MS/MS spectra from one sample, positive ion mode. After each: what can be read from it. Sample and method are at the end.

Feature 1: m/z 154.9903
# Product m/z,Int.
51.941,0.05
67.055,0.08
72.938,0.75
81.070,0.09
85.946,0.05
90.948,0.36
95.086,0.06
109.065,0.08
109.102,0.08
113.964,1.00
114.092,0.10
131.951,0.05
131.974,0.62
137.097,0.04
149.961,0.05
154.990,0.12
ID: Reads as inorganic or metal-containing ion. RT 529 s.

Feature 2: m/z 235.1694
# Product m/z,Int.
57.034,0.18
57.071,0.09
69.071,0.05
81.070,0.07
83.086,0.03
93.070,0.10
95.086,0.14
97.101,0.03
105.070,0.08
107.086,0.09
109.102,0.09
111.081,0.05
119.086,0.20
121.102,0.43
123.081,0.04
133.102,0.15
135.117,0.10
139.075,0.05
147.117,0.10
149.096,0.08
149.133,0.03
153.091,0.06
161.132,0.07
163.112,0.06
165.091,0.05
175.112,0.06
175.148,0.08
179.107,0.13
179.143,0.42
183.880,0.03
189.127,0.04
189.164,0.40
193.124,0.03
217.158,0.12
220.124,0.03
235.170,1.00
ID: C15H23O2+; most likely C15H22O2 as [M+H]+. No structure assigned. RT 530 s.
Assigned peaks: 57.034: C3H5O+; 57.071: C4H9+; 69.071: C5H9+; 81.070: C6H9+; 83.086: C6H11+; 93.070: C7H9+; 95.086: C7H11+; 97.101: C7H13+; 105.070: C8H9+; 107.086: C8H11+; 109.102: C8H13+; 111.081: C7H11O+; 119.086: C9H11+; 121.102: C9H13+; 123.081: C8H11O+; 133.102: C10H13+; 135.117: C10H15+; 139.075: C8H11O2+ loss of C7H12; 147.117: C11H15+ loss of C4H8O2; 149.096: C10H13O+ loss of C5H10O; 149.133: C11H17+ loss of C4H6O2; 153.091: C9H13O2+ loss of C6H10; 161.132: C12H17+ loss of C3H6O2; 163.112: C11H15O+ loss of C4H8O; 165.091: C10H13O2+ loss of C5H10; 175.112: C12H15O+ loss of C3H8O; 175.148: C13H19+ loss of C2H4O2; 179.107: C11H15O2+ loss of C4H8; 179.143: C12H19O+ loss of C3H4O; 189.127: C13H17O+ loss of C2H6O; 189.164: C14H21+ loss of CH2O2; 217.158: C15H21O+ loss of H2O; 235.170: precursor

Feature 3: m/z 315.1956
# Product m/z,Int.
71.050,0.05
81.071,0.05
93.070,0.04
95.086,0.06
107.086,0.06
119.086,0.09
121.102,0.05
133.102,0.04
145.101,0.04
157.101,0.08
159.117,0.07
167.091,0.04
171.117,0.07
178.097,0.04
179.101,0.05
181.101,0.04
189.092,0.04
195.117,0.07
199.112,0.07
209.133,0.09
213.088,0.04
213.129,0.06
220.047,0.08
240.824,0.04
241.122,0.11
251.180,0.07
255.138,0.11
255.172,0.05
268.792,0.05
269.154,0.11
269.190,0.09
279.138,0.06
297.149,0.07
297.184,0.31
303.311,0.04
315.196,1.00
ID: Composition C20H27O3+; not identified further. RT 531 s.
Assigned peaks: 71.050: C4H7O+; 81.071: C6H9+; 93.070: C7H9+; 95.086: C7H11+; 107.086: C8H11+; 119.086: C9H11+; 121.102: C9H13+; 133.102: C10H13+; 145.101: C11H13+; 157.101: C12H13+; 159.117: C12H15+; 171.117: C13H15+; 181.101: C14H13+; 189.092: C12H13O2+; 195.117: C15H15+; 199.112: C14H15O+; 209.133: C16H17+; 213.129: C15H17O+; 241.122: C16H17O2+ loss of C4H10O; 251.180: C19H23+ loss of CH2O2 + H2O; 255.138: C17H19O2+ loss of C3H8O; 269.154: C18H21O2+ loss of C2H6O; 315.196: precursor

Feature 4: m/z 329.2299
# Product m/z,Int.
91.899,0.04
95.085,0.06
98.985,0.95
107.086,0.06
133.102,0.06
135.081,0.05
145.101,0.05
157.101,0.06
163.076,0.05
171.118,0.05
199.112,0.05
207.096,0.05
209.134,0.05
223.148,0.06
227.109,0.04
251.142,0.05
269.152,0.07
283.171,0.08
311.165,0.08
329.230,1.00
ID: Composition C16H34NaO5+; not identified further. This ion alone may not settle the call. RT 533 s.

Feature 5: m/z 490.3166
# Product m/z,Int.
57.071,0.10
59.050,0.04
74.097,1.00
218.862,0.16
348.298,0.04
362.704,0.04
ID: Candidate ion formulas, none certain: C28H44NO6+ (44% of fragment height). Small ions: 74.097 C4H12N+. RT 533 s.

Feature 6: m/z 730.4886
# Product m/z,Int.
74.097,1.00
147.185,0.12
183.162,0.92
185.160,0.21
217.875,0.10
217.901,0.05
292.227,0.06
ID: Candidate ion formulas, none certain: C42H68NO9+ (41% of fragment height). Small ions: 74.097 C4H12N+. RT 534 s.

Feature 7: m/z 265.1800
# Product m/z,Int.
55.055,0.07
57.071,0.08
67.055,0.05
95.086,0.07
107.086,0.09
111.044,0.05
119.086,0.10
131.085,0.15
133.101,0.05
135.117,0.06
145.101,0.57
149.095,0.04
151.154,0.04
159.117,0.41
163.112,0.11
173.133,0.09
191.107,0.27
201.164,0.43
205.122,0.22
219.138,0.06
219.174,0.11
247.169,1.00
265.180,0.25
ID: C16H25O3+; most likely C16H24O3 as [M+H]+. No structure assigned. RT 536 s.
Assigned peaks: 55.055: C4H7+; 57.071: C4H9+; 67.055: C5H7+; 95.086: C7H11+; 107.086: C8H11+; 111.044: C6H7O2+; 119.086: C9H11+; 131.085: C10H11+; 133.101: C10H13+; 135.117: C10H15+; 145.101: C11H13+; 159.117: C12H15+; 163.112: C11H15O+; 173.133: C13H17+ loss of C3H8O3; 191.107: C12H15O2+ loss of C4H10O; 201.164: C15H21+ loss of CH2O2 + H2O; 219.138: C14H19O2+ loss of C2H6O; 219.174: C15H23O+ loss of CH2O2; 247.169: C16H23O2+ loss of H2O; 265.180: precursor

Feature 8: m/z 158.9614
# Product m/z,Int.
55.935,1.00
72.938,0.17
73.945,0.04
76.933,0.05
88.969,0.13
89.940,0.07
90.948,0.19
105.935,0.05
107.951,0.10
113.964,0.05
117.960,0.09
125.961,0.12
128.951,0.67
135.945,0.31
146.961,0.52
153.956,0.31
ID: Reads as inorganic or metal-containing ion. RT 537 s.

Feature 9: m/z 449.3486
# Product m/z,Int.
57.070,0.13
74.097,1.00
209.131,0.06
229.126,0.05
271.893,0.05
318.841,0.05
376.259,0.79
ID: Small ions: 74.097 C4H12N+, 57.070 C4H9+. RT 539 s.

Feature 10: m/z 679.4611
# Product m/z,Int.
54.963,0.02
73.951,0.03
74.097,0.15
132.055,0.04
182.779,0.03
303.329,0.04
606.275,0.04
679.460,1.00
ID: Ion formula probably C33H68NaO12+. This ion alone may not settle the call. RT 541 s.

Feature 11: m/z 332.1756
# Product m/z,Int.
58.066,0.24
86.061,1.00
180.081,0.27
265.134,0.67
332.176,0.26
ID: Candidate ion formulas, none certain: C21H22N3O+ (52% of fragment height). Small ions: 86.061 C4H8NO+. RT 542 s.

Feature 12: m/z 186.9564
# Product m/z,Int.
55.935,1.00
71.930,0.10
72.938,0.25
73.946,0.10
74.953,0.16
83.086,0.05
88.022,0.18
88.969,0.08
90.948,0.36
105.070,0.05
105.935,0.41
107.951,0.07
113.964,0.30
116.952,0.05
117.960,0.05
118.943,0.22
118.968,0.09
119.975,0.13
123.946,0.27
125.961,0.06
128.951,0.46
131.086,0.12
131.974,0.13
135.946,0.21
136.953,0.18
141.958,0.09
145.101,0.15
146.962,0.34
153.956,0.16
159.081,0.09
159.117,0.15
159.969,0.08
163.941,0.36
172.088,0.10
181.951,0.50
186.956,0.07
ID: Reads as inorganic or metal-containing ion. RT 542 s.

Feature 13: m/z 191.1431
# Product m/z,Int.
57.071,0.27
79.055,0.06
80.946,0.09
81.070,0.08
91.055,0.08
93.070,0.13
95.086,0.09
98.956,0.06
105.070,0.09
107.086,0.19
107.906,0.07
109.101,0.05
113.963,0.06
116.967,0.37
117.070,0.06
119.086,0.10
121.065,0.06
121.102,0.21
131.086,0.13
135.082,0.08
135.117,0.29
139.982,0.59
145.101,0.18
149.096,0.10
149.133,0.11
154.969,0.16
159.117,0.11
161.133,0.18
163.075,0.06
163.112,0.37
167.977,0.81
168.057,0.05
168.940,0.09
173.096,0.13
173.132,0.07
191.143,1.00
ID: Ion formula probably C13H19O+. RT 543 s.
Assigned peaks: 57.071: C4H9+; 79.055: C6H7+; 81.070: C6H9+; 91.055: C7H7+; 93.070: C7H9+ loss of C6H10O; 95.086: C7H11+ loss of C6H8O; 105.070: C8H9+ loss of C5H10O; 107.086: C8H11+ loss of C5H8O; 109.101: C8H13+ loss of C5H6O; 117.070: C9H9+ loss of C4H10O; 119.086: C9H11+ loss of C4H8O; 121.065: C8H9O+ loss of C5H10; 121.102: C9H13+ loss of C4H6O; 131.086: C10H11+ loss of C3H8O; 135.082: C9H11O+ loss of C4H8; 135.117: C10H15+ loss of C3H4O; 145.101: C11H13+ loss of C2H6O; 149.096: C10H13O+ loss of C3H6; 149.133: C11H17+ loss of C2H2O; 159.117: C12H15+ loss of CH4O; 161.133: C12H17+ loss of CH2O; 163.112: C11H15O+ loss of C2H4; 173.132: C13H17+ loss of H2O; 191.143: precursor

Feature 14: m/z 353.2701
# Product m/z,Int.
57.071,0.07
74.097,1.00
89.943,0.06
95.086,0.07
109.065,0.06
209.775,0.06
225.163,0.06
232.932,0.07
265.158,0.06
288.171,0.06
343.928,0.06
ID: Candidate ion formulas, none certain: C22H33N4+ (43% of fragment height). Small ions: 109.065 C7H9O+, 95.086 C7H11+, 74.097 C4H12N+. RT 544 s.

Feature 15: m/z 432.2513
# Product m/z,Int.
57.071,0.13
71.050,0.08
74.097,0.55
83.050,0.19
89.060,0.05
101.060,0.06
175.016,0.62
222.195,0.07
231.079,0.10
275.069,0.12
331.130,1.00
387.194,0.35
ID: Mass differences fit C2H7N to 387.194. Small ions: 101.060 C5H9O2+, 83.050 C5H7O+, 74.097 C4H12N+, 71.050 C4H7O+. RT 544 s.

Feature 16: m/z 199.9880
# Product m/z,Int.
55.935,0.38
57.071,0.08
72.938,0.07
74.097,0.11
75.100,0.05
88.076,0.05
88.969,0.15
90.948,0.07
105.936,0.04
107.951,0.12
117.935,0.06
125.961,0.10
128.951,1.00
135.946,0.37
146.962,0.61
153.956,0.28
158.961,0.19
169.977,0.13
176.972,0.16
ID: Reads as inorganic or metal-containing ion. RT 545 s.

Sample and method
Source given for the study: environmental samples
MS platform: Q Exactive HF
Preparation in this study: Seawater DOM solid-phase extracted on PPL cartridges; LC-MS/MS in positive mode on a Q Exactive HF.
Run details: extract: PPL solid-phase extraction; material: seawater dissolved organic matter; setting: ocean cast 12; method: LC-MS/MS positive mode, Q Exactive HF
Title: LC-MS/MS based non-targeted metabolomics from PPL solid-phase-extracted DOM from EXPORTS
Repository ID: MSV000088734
